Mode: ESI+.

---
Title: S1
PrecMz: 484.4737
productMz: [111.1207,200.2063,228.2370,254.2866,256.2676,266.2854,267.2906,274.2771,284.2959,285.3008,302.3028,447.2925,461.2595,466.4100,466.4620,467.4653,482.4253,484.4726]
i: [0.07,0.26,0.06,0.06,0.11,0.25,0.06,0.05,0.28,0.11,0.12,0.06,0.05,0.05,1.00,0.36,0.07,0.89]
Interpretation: Ion C30H62NO3+, likely [M+H]+ of C30H61NO3; structure open. A better scan would help confirm this. tR 532 s.
Assigned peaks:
484.4726: C30H62NO3+ precursor
466.4620: C30H60NO2+ (H2O lost)
284.2959: C18H38NO+
274.2771: C16H36NO2+
266.2854: C18H36N+
254.2866: C17H36N+

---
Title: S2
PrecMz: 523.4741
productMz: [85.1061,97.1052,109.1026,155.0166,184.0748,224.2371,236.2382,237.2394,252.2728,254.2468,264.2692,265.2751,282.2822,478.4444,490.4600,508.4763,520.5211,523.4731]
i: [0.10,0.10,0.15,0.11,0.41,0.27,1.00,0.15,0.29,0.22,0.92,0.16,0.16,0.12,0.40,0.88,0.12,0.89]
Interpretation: Unassigned. tR 533 s.

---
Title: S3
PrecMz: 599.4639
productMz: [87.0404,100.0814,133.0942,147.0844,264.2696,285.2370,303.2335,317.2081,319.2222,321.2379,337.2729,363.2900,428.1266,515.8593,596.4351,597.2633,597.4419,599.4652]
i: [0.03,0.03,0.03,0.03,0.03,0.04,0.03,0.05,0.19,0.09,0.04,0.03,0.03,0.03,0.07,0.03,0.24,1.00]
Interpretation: Tentative composition C36H64NaO5+. A better scan would help confirm this. tR 533 s.

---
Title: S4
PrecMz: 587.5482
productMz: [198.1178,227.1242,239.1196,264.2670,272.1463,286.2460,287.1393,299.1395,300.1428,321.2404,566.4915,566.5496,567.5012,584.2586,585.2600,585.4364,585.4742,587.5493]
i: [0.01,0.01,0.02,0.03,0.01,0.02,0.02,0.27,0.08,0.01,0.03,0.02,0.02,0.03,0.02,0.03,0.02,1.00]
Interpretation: Tentative composition C36H72N2NaO2+. This ion alone may not settle the call. tR 534 s.

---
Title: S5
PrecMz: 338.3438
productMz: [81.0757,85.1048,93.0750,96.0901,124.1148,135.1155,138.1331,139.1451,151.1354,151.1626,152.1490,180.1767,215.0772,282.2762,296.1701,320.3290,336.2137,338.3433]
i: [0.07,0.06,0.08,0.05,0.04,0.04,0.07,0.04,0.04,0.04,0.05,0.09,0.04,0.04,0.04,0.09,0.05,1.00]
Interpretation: Tentative composition C22H44NO+. tR 534 s.

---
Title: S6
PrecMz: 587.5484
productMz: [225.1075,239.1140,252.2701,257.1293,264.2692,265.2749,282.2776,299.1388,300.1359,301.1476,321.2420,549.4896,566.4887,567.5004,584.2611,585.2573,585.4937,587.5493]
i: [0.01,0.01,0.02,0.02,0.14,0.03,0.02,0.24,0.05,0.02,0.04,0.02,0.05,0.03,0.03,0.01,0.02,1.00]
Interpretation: Tentative composition C36H72N2NaO2+. This ion alone may not settle the call. tR 535 s.

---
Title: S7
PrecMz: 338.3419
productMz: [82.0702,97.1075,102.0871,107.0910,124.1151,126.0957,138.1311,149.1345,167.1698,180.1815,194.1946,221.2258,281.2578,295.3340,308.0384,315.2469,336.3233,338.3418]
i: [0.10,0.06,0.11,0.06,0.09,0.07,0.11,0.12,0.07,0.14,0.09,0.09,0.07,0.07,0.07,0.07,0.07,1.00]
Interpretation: Tentative composition C22H44NO+. A better scan would help confirm this. tR 535 s.

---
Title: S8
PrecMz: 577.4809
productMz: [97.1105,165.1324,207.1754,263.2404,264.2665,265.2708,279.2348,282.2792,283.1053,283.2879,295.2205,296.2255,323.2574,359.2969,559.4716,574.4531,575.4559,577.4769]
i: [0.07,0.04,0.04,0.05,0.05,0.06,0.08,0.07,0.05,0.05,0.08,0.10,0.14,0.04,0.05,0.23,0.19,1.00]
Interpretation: Losses from the precursor: H2O to 559.4716. tR 535 s.

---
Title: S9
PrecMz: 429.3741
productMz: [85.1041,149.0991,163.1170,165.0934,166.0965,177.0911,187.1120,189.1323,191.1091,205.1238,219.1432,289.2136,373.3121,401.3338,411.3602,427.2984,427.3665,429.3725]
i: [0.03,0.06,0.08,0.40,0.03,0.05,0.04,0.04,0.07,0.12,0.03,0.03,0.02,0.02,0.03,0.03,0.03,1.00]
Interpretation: The ion is C29H49O2+. A better scan would help confirm this. tR 535 s.
Assigned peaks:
429.3725: C29H49O2+ precursor
373.3121: C25H41O2+ (C4H8 lost)
205.1238: C13H17O2+
191.1091: C12H15O2+
187.1120: C13H15O+
177.0911: C11H13O2+
165.0934: C10H13O2+

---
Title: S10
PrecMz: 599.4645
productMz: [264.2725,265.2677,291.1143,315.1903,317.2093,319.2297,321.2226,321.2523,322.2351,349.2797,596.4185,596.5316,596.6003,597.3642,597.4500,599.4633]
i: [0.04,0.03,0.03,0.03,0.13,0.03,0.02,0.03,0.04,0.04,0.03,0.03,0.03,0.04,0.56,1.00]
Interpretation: Tentative composition C36H64NaO5+. This ion alone may not settle the call. tR 536 s.

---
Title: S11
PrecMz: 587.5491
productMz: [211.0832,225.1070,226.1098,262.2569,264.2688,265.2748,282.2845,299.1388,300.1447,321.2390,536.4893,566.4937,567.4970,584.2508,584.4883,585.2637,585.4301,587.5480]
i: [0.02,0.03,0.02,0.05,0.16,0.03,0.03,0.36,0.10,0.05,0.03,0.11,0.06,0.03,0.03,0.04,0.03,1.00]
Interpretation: Tentative composition C36H72N2NaO2+. This ion alone may not settle the call. tR 536 s.

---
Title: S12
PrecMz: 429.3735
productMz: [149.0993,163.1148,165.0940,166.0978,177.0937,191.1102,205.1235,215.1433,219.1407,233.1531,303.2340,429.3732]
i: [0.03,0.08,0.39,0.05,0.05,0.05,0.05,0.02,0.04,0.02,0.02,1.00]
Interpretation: The ion is C29H49O2+. A better scan would help confirm this. tR 536 s.

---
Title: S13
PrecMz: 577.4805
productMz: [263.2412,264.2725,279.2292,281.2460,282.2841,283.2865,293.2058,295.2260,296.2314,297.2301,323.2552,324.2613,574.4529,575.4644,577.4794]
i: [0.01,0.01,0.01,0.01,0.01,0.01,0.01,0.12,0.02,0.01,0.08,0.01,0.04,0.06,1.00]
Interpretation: Tentative composition C34H66NaO5+. tR 536 s.
Assigned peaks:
577.4794: C34H66NaO5+ precursor
323.2552: C18H36NaO3+
281.2460: C16H34NaO2+
279.2292: C16H32NaO2+

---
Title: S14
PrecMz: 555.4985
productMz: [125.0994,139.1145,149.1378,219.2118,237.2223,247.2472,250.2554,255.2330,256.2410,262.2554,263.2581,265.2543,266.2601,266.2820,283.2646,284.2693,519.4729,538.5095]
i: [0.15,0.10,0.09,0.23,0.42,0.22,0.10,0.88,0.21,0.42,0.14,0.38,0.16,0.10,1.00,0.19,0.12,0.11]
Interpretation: Tentative composition C34H67O5+. A better scan would help confirm this. tR 536 s.
Assigned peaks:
283.2646: C18H35O2+
265.2543: C18H33O+
255.2330: C16H31O2+
237.2223: C16H29O+
219.2118: C16H27+

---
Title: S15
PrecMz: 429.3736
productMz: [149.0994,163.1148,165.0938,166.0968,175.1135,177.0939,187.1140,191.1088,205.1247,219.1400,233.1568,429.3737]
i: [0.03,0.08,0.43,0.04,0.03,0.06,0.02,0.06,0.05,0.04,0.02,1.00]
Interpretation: The ion is C29H49O2+. A better scan would help confirm this. tR 537 s.

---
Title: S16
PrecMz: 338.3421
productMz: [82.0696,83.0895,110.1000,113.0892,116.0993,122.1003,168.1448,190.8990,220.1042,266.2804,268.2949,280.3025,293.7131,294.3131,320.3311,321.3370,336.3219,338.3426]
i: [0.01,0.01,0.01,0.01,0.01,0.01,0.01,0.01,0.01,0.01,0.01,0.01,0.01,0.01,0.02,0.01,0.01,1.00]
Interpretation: Tentative composition C22H44NO+. tR 538 s.

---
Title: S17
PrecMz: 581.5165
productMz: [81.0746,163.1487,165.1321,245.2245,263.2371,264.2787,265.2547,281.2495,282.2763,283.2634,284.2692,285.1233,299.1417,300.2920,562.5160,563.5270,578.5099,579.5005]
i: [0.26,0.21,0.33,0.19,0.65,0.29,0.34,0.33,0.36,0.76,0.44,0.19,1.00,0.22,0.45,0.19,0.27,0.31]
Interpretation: Tentative composition C36H69O5+. tR 539 s.

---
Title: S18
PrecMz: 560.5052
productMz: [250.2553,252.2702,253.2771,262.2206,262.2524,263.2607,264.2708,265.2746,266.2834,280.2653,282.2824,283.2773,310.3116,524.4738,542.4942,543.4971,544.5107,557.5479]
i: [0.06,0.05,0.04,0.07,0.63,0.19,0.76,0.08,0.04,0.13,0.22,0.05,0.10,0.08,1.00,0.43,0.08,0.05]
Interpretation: A weak lead: Cer 36:4;O2, C36H65NO3, [M+H]+. tR 539 s.
Assigned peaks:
542.4942: C36H64NO2+ (H2O lost)
310.3116: C20H40NO+
282.2824: C18H36NO+
280.2653: C18H34NO+
266.2834: C18H36N+
264.2708: C18H34N+
262.2524: C18H32N+
262.2206: C17H28NO+
252.2702: C17H34N+
250.2553: C17H32N+

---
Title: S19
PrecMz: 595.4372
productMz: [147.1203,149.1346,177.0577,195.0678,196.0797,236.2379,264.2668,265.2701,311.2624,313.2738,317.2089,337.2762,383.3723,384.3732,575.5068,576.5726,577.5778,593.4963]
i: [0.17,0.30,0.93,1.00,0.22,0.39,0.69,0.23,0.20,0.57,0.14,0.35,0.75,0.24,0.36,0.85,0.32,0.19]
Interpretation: Tentative composition C38H59O5+. Much of the strong signal is not assigned to this ion. tR 539 s.

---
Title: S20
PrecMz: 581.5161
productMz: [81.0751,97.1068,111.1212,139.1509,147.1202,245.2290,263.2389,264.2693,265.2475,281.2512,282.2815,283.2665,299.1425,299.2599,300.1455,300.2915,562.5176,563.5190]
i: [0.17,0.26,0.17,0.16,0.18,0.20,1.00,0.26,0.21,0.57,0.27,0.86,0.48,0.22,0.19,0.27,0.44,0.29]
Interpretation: Tentative composition C36H69O5+. tR 540 s.

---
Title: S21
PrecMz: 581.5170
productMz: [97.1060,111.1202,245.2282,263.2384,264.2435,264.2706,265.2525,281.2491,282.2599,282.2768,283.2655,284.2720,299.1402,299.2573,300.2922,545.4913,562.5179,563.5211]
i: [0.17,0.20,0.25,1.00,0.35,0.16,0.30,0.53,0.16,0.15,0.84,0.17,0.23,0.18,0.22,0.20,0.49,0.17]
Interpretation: Tentatively 12-[(Z,12R)-12-hydroxyoctadec-9-enoyl]oxyoctadecanoic acid, CCCCCCC(O)CC=CCCCCCCCC(=O)OC(CCCCCC)CCCCCCCCCCC(=O)O or a related isomer (C36H68O5, [M+H]+). Likely class: Fatty Acyls. tR 541 s.
Structure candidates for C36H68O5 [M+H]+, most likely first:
0.24 12-[(Z,12R)-12-hydroxyoctadec-9-enoyl]oxyoctadecanoic acid, CCCCCCC(O)CC=CCCCCCCCC(=O)OC(CCCCCC)CCCCCCCCCCC(=O)O
0.76 none of these
Assigned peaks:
545.4913: C36H65O3+ (2 H2O lost)
299.2573: C18H35O3+
283.2655: C18H35O2+
281.2491: C18H33O2+
265.2525: C18H33O+
263.2384: C18H31O+
245.2282: C18H29+

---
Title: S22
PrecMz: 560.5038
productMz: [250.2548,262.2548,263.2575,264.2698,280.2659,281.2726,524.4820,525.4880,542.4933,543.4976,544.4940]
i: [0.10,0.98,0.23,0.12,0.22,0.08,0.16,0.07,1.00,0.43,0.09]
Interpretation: A weak lead: Cer 36:4;O2, C36H65NO3, [M+H]+. tR 541 s.
Assigned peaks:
542.4933: C36H64NO2+ (H2O lost)
524.4820: C36H62NO+ (2 H2O lost)
280.2659: C18H34NO+
264.2698: C18H34N+
262.2548: C18H32N+
250.2548: C17H32N+

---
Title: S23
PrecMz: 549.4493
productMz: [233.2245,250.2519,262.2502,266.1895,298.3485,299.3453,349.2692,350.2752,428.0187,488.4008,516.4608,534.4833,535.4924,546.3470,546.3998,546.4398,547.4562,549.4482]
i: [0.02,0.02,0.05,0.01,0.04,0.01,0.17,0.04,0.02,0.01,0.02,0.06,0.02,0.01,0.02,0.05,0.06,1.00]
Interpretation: Tentative composition C32H62NaO5+. This ion alone may not settle the call. tR 542 s.

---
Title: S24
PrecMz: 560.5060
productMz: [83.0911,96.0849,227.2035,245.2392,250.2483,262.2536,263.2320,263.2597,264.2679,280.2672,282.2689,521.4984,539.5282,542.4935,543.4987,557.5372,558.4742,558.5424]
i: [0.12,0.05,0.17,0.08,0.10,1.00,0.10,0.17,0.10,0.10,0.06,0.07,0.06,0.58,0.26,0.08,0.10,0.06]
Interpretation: Likely the lipid Cer 36:4;O2 (C36H65NO3, [M+H]+). tR 542 s.
Assigned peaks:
542.4935: C36H64NO2+ (H2O lost)
521.4984: C34H65O3+ (C2HN lost)
280.2672: C18H34NO+
264.2679: C18H34N+
262.2536: C18H32N+
227.2035: C14H27O2+

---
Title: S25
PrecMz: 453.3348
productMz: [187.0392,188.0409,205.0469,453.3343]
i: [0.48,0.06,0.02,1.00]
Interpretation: Tentative composition C28H46NaO3+. tR 542 s.

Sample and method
Organism or sample type: Homo sapiens
Mass spectrometer: impact
Extract: ethanol-water (9:1)
Clinical group: healthy
Method: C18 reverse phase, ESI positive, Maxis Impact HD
Material: feces
Time: day 2
Dataset: Malawi Legume Study
